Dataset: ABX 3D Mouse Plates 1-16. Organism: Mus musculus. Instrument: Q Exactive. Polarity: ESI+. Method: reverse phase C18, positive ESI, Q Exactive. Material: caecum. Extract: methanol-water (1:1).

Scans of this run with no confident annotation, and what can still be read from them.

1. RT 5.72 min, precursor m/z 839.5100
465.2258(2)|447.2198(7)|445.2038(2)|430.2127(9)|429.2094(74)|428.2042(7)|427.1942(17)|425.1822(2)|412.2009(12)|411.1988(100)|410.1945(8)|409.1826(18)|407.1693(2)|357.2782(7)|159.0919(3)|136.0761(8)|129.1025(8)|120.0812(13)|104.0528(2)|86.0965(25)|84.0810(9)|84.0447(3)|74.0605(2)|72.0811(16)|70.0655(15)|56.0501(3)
Small ions: 136.0761 C8H10NO+, 129.1025 C6H13N2O+, 120.0812 C8H10N+, 86.0965 C5H12N+, 84.0810 C5H10N+, 72.0811 C4H10N+, 70.0655 C4H8N+. Possible markers: 86.0965 (leucine or isoleucine immonium), 70.0655 (proline immonium).

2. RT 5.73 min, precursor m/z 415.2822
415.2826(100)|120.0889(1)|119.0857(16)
Likely formula C24H40O4 ([M+Na]+, ion C24H40NaO4+). Estimated probability 0.81.
Peak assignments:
415.2826 C24H40NaO4+ (precursor)
119.0857 C9H11+
Candidates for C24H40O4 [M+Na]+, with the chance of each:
Deoxycholic acid, CC(CCC(=O)O)C1CCC2C3CCC4CC(O)CCC4(C)C3CC(O)C12C 0.10
CCCCC(C)CC(O)C=CC1C(O)CC2C=C(CCCCC(=O)OC)CC21 0.05
Hyodeoxycholic acid, CC(CCC(=O)O)C1CCC2C3CC(O)C4CC(O)CCC4(C)C3CCC12C 0.05
ChenoDeoxyCholic acid, CC(CCC(=O)O)C1CCC2C3C(O)CC4CC(O)CCC4(C)C3CCC12C 0.03
COC(=O)CC(C)C1CCC2C3C(O)CC4CC(O)CCC4(C)C3CCC12C 0.03
not listed 0.74

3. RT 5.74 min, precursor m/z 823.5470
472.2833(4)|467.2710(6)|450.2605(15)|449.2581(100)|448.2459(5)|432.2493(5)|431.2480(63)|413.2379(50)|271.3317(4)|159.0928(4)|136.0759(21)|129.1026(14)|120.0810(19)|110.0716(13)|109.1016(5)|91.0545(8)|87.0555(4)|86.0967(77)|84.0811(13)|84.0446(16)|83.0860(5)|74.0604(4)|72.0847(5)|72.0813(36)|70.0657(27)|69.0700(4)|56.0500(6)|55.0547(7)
Small ions: 136.0759 C8H10NO+, 129.1026 C6H13N2O+, 120.0810 C8H10N+, 110.0716 C5H8N3+, 109.1016 C8H13+, 91.0545 C7H7+, 86.0967 C5H12N+, 84.0811 C5H10N+, 84.0446 C4H6NO+, 83.0860 C6H11+, 72.0813 C4H10N+, 70.0657 C4H8N+, 56.0500 C3H6N+, 55.0547 C4H7+. Possible markers: 136.0759 (tyrosine immonium), 120.0810 (phenylalanine immonium), 86.0967 (leucine or isoleucine immonium).

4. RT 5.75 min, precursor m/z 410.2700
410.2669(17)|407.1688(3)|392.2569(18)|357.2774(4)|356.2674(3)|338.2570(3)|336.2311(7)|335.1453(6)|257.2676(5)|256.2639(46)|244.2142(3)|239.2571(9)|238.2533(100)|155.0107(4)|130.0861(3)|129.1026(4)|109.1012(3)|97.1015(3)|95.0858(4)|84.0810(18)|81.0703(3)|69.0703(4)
Small ions: 84.0810 C5H10N+. Possible markers: 84.0810 (lysine or pipecolate immonium). Tentative formulas, best first: C26H36NO3+ 0.84. If right, neutral C26H35NO3, [M+H]+.

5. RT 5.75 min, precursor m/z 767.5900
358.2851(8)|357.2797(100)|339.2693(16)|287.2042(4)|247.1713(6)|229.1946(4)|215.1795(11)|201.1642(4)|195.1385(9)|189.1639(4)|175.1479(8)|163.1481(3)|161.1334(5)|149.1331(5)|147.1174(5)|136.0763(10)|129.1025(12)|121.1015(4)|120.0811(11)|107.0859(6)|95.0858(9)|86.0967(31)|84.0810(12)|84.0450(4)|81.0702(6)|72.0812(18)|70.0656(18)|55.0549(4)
Small ions: 161.1334 C12H17+, 136.0763 C8H10NO+, 129.1025 C6H13N2O+, 120.0811 C8H10N+, 107.0859 C8H11+, 95.0858 C7H11+, 86.0967 C5H12N+, 84.0810 C5H10N+, 81.0702 C6H9+, 72.0812 C4H10N+, 70.0656 C4H8N+. Possible markers: 86.0967 (leucine or isoleucine immonium), 70.0656 (proline immonium).

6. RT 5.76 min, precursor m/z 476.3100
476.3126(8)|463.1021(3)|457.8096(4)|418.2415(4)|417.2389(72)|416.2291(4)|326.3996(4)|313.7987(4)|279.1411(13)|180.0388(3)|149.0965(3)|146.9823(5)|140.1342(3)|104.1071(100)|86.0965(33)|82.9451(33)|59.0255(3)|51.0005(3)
Probably LPC O-14:0, C22H48NO6P, as [M+Na]+. Estimated probability 0.81.
Peak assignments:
476.3126 C22H48NNaO6P+ (precursor)
417.2389 C19H39NaO6P+ (C3H9N lost)
146.9823 C2H5NaO4P+
104.1071 C5H14NO+
86.0965 C5H12N+

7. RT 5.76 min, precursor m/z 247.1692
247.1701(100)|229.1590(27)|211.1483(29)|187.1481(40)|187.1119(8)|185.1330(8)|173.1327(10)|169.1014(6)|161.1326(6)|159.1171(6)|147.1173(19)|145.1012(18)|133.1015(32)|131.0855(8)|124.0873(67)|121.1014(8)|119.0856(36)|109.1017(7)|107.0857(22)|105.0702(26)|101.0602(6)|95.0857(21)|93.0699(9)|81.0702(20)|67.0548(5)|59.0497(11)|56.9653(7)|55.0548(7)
Ion formula C16H23O2+; adduct and structure open. Estimated probability 1.00.
Peak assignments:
247.1701 C16H23O2+ (precursor)
229.1590 C16H21O+ (H2O lost)
211.1483 C16H19+ (2 H2O lost)
187.1481 C14H19+ (C2H4O2 lost)
187.1119 C13H15O+ (C3H8O lost)
185.1330 C14H17+ (C2H6O2 lost)
173.1327 C13H17+ (C3H6O2 lost)
169.1014 C13H13+ (C3H10O2 lost)
161.1326 C12H17+ (C4H6O2 lost)
159.1171 C12H15+ (C4H8O2 lost)
147.1173 C11H15+
145.1012 C11H13+
133.1015 C10H13+
131.0855 C10H11+
121.1014 C9H13+
119.0856 C9H11+
109.1017 C8H13+
107.0857 C8H11+
105.0702 C8H9+
101.0602 C5H9O2+
95.0857 C7H11+
93.0699 C7H9+
81.0702 C6H9+
67.0548 C5H7+
59.0497 C3H7O+
55.0548 C4H7+

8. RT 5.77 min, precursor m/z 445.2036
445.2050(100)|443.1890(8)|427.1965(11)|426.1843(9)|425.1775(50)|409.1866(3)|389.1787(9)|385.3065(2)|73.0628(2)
Tentative formulas, best first: C16H33N2O12+ 0.26.

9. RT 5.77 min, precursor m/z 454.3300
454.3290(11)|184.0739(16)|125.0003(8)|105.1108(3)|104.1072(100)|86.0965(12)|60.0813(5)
Probably LPC O-14:0, C22H48NO6P, as [M+H]+. Estimated probability 0.81.
Peak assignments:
454.3290 C22H49NO6P+ (precursor)
184.0739 C5H15NO4P+
125.0003 C2H6O4P+
104.1072 C5H14NO+
86.0965 C5H12N+
60.0813 C3H10N+

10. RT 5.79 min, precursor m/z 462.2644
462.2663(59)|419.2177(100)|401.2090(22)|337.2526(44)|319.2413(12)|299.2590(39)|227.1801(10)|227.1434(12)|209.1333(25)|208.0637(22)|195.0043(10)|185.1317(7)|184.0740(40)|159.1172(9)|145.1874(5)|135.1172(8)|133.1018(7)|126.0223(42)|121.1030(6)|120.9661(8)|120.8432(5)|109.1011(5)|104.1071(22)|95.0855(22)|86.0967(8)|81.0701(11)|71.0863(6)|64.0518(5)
Small ions: 159.1172 C12H15+, 135.1172 C10H15+, 133.1018 C10H13+, 109.1011 C8H13+, 104.1071 C5H14NO+, 95.0855 C7H11+, 86.0967 C5H12N+, 81.0701 C6H9+, 71.0863 C5H11+. Possible markers: 104.1071 (choline).

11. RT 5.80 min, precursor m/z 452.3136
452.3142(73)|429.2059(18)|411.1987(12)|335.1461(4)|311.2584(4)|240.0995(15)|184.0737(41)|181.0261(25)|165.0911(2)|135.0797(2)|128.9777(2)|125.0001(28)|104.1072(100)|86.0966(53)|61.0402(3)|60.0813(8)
Likely formula C22H46NO6P ([M+H]+, ion C22H47NO6P+). Estimated probability 0.96.
Peak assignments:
452.3142 C22H47NO6P+ (precursor)
240.0995 C8H19NO5P+
184.0737 C5H15NO4P+
181.0261 C5H10O5P+
125.0001 C2H6O4P+
104.1072 C5H14NO+
86.0966 C5H12N+
60.0813 C3H10N+

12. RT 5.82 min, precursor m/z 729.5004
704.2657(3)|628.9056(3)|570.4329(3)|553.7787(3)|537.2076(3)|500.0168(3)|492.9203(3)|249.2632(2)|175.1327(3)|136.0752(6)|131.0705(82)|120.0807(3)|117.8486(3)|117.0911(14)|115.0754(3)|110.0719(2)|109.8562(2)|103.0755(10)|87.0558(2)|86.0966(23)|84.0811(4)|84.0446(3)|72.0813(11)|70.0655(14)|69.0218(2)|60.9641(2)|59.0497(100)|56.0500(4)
Small ions: 131.0705 C6H11O3+, 117.0911 C6H13O2+, 103.0755 C5H11O2+, 86.0966 C5H12N+, 72.0813 C4H10N+, 70.0655 C4H8N+, 59.0497 C3H7O+. Possible markers: 86.0966 (leucine or isoleucine immonium).

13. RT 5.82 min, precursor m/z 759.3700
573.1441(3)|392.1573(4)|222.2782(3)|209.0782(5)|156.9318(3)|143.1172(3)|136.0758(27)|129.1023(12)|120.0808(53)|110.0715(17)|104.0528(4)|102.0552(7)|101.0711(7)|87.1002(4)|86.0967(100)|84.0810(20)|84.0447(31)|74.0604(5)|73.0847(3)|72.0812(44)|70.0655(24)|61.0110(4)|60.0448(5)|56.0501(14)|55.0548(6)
Small ions: 136.0758 C8H10NO+, 129.1023 C6H13N2O+, 120.0808 C8H10N+, 110.0715 C5H8N3+, 102.0552 C4H8NO2+, 101.0711 C4H9N2O+, 86.0967 C5H12N+, 84.0810 C5H10N+, 84.0447 C4H6NO+, 74.0604 C3H8NO+, 72.0812 C4H10N+, 70.0655 C4H8N+, 56.0501 C3H6N+, 55.0548 C4H7+. Possible markers: 136.0758 (tyrosine immonium), 120.0808 (phenylalanine immonium), 110.0715 (histidine immonium).

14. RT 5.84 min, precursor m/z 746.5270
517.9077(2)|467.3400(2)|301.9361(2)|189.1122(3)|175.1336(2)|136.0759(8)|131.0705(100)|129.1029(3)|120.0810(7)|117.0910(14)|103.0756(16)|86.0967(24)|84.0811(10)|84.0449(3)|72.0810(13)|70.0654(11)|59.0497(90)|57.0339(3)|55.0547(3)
Tentative composition C36H76NO14+. Estimated probability 0.78.
Peak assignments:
131.0705 C6H11O3+
117.0910 C6H13O2+
103.0756 C5H11O2+
59.0497 C3H7O+

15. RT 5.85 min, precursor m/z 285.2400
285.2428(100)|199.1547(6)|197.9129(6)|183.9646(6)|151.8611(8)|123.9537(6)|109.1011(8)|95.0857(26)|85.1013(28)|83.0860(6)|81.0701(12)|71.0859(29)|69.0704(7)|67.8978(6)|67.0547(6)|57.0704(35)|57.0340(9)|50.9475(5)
Small ions: 85.1013 C6H13+, 83.0860 C6H11+, 81.0701 C6H9+, 71.0859 C5H11+, 69.0704 C5H9+, 67.0547 C5H7+, 57.0704 C4H9+, 57.0340 C3H5O+.
